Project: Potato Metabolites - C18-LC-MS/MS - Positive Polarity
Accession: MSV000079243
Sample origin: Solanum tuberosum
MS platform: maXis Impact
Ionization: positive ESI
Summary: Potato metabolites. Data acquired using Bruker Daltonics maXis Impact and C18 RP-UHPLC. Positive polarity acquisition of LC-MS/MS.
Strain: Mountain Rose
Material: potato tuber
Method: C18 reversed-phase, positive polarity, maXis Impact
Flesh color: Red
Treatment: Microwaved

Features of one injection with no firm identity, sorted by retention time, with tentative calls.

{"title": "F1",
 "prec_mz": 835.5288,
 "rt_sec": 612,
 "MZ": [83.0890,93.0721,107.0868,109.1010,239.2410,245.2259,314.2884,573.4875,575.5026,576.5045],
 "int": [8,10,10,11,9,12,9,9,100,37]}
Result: Likely formula C43H79O13P ([M+H]+, ion C43H80O13P+).
Assigned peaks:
- 109.1010: C8H13+
- 245.2259: C18H29+
- 573.4875: C37H65O4+
- 575.5026: C37H67O4+

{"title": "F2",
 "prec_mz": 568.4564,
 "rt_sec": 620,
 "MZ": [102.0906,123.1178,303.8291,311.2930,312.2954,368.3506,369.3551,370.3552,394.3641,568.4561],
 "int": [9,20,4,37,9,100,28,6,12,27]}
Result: Best ion formula, uncertain: C33H62NO6+. A better scan would help confirm this.
Assigned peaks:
- 102.0906: C5H12NO+
- 123.1178: C9H15+
- 311.2930: C20H39O2+
- 368.3506: C23H46NO2+
- 568.4561: precursor

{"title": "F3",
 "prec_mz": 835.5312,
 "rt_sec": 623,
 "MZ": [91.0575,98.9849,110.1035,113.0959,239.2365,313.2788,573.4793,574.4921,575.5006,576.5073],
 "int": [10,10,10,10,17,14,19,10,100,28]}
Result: Likely formula C43H79O13P ([M+H]+, ion C43H80O13P+). Likely class: Glycerophospholipids.
Assigned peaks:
- 98.9849: H4O4P+
- 113.0959: C7H13O+
- 239.2365: C16H31O+
- 574.4921: C37H66O4+•
- 575.5006: C37H67O4+
- 576.5073: C37H68O4+•

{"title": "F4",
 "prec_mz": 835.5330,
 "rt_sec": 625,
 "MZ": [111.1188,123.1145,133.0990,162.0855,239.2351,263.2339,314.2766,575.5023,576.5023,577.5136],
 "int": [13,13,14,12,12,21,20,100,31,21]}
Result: Likely formula C43H79O13P ([M+H]+, ion C43H80O13P+). Likely class: Glycerophospholipids.
Assigned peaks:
- 575.5023: C37H67O4+

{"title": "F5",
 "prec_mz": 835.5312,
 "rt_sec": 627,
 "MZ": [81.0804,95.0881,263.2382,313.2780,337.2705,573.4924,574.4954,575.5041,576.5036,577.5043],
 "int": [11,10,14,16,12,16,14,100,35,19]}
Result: Likely formula C43H79O13P ([M+H]+, ion C43H80O13P+). Likely class: Glycerophospholipids.
Assigned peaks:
- 263.2382: C18H31O+
- 574.4954: C37H66O4+•
- 575.5041: C37H67O4+
- 577.5043: C33H69O7+

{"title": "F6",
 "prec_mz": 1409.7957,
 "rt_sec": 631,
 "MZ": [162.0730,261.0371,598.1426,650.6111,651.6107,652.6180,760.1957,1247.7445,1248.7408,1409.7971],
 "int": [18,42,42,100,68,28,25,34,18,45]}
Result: Mass differences fit C6H10O5 to 1247.7445. No confident formula. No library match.

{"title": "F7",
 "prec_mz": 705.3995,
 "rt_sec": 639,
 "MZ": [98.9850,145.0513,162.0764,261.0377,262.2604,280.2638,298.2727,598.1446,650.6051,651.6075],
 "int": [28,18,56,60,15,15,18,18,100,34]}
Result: No confident formula. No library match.

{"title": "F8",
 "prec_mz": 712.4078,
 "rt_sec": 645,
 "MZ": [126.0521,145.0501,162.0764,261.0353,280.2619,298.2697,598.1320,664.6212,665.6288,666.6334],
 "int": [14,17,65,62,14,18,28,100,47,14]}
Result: No confident formula. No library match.

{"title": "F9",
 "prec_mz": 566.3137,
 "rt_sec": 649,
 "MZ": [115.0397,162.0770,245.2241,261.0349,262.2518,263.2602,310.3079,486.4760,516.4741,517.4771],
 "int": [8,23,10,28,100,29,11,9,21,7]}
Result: Fragments with one fitting formula: 115.0397 C5H7O3+. No confident formula. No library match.

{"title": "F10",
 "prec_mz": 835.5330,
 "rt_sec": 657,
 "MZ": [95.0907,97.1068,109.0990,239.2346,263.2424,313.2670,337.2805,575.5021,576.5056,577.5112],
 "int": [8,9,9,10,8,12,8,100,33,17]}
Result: Likely formula C43H79O13P ([M+H]+, ion C43H80O13P+). Likely class: Glycerophospholipids.
Assigned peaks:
- 575.5021: C37H67O4+

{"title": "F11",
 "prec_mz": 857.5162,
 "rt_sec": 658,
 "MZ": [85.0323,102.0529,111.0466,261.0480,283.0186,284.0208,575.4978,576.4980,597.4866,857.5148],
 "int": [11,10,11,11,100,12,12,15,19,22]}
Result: Likely the lipid PI 34:2 (C43H79O13P, [M+Na]+).
Assigned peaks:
- 283.0186: C6H13NaO9P+
- 857.5148: precursor

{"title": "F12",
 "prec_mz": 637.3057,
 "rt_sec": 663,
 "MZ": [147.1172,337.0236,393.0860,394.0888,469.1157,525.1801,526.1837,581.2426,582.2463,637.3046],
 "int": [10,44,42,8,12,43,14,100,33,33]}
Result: Best ion formula, uncertain: C33H51O8P2+.
Assigned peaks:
- 147.1172: C11H15+
- 337.0236: C11H15O8P2+
- 393.0860: C15H23O8P2+
- 469.1157: C21H27O8P2+
- 525.1801: C25H35O8P2+
- 581.2426: C29H43O8P2+ (C4H8 lost)
- 637.3046: precursor

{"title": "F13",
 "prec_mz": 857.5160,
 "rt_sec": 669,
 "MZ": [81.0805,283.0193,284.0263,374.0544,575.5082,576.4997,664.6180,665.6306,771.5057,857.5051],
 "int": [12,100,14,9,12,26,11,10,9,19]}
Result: Likely the lipid PI 34:2 (C43H79O13P, [M+Na]+).
Assigned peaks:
- 283.0193: C6H13NaO9P+
- 857.5051: precursor

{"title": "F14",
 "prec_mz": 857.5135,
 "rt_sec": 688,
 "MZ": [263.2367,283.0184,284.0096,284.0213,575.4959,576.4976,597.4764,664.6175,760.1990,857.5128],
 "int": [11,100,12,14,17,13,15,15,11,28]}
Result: Likely formula C43H79O13P ([M+Na]+, ion C43H79NaO13P+). Likely class: Glycerophospholipids.
Assigned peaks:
- 263.2367: C18H31O+
- 283.0184: C6H13NaO9P+
- 857.5128: precursor

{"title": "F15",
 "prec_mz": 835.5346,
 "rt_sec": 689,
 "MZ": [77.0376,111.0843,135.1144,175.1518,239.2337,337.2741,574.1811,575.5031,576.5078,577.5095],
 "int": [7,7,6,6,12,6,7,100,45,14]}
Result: Likely formula C43H79O13P ([M+H]+, ion C43H80O13P+). Likely class: Glycerophospholipids.
Assigned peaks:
- 77.0376: C6H5+
- 337.2741: C21H37O3+
- 575.5031: C37H67O4+

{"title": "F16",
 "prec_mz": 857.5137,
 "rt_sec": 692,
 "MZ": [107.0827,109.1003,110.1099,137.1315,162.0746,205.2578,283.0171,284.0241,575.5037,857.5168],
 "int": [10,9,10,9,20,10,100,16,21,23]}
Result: Likely the lipid PI 34:2 (C43H79O13P, [M+Na]+).
Assigned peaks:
- 109.1003: C8H13+
- 137.1315: C10H17+
- 857.5168: precursor

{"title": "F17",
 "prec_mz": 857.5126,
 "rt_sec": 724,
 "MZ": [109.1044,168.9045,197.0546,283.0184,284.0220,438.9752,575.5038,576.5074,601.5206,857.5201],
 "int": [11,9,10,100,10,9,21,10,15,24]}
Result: Likely formula C43H79O13P ([M+Na]+, ion C43H79NaO13P+). Likely class: Glycerophospholipids.
Assigned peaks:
- 283.0184: C6H13NaO9P+
- 857.5201: precursor

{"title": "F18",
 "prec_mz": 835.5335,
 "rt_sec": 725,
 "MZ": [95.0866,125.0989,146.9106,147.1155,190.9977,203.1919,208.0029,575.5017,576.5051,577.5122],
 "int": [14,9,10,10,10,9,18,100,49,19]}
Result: Likely formula C43H79O13P ([M+H]+, ion C43H80O13P+). Likely class: Glycerophospholipids.
Assigned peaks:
- 95.0866: C7H11+
- 575.5017: C37H67O4+

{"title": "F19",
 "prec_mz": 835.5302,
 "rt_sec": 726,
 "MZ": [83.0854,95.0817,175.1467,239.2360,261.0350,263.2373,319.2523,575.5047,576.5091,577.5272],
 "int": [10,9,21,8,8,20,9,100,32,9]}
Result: Likely formula C43H79O13P ([M+H]+, ion C43H80O13P+). Likely class: Glycerophospholipids.
Assigned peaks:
- 83.0854: C6H11+
- 239.2360: C16H31O+
- 263.2373: C18H31O+
- 575.5047: C37H67O4+

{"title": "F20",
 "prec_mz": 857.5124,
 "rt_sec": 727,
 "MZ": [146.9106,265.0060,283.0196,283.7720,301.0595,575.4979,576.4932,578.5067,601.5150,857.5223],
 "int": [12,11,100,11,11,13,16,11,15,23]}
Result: Likely the lipid PI 34:2 (C43H79O13P, [M+Na]+).

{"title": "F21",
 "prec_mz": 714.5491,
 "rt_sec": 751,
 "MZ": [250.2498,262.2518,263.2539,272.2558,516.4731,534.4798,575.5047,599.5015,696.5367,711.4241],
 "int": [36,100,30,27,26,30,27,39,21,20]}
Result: Likely the lipid HexCer 34:2;O3 (C40H75NO9, [M+H]+).

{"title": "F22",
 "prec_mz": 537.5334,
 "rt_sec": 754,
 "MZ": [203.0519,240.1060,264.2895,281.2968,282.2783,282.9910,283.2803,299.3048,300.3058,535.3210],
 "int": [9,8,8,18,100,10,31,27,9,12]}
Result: Best ion formula, uncertain: C34H69N2O2+.
Assigned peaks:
- 281.2968: C18H37N2+
- 282.2783: C18H36NO+
- 299.3048: C18H39N2O+
Candidates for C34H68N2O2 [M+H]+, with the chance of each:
- 0.38 N-[2-(hexadecanoylamino)ethyl]hexadecanamide, CCCCCCCCCCCCCCCC(=O)NCCNC(=O)CCCCCCCCCCCCCCC
- 0.62 other

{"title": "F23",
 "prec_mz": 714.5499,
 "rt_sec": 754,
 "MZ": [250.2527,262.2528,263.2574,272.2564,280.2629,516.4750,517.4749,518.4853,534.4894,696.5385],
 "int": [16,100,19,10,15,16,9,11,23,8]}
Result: Tentatively the lipid HexCer 34:2;O3 (C40H75NO9, [M+H]+).
Assigned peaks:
- 250.2527: C17H32N+
- 262.2528: C18H32N+
- 280.2629: C18H34NO+
- 517.4749: C38H61+
- 518.4853: C38H62+•
- 534.4894: C34H64NO3+
- 696.5385: C40H74NO8+ (H2O lost)

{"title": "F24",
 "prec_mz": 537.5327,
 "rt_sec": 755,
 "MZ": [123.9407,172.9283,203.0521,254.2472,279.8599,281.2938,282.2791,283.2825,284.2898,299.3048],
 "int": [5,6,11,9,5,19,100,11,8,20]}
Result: Likely formula C34H68N2O2 ([M+H]+, ion C34H69N2O2+). A better scan would help confirm this.
Assigned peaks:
- 254.2472: C16H32NO+
- 281.2938: C18H37N2+
- 282.2791: C18H36NO+
- 299.3048: C18H39N2O+
Candidates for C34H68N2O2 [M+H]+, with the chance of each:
- 0.27 N-[2-(hexadecanoylamino)ethyl]hexadecanamide, CCCCCCCCCCCCCCCC(=O)NCCNC(=O)CCCCCCCCCCCCCCC
- 0.03 2-hexyl-N-[2-(2-hexyldecanoylamino)ethyl]decanamide, CCCCCCCCC(CCCCCC)C(=O)NCCNC(=O)C(CCCCCC)CCCCCCCC
- 0.70 other

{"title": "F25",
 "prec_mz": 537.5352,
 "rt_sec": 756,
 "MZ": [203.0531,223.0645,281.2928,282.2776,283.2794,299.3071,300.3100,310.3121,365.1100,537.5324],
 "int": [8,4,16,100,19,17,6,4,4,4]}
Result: Likely formula C34H68N2O2 ([M+H]+, ion C34H69N2O2+). A better scan would help confirm this.
Assigned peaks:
- 282.2776: C18H36NO+
- 299.3071: C18H39N2O+
- 537.5324: precursor
Candidates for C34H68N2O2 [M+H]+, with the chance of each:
- 0.22 N-[2-(hexadecanoylamino)ethyl]hexadecanamide, CCCCCCCCCCCCCCCC(=O)NCCNC(=O)CCCCCCCCCCCCCCC
- 0.03 2-hexyl-N-[2-(2-hexyldecanoylamino)ethyl]decanamide, CCCCCCCCC(CCCCCC)C(=O)NCCNC(=O)C(CCCCCC)CCCCCCCC
- 0.75 other
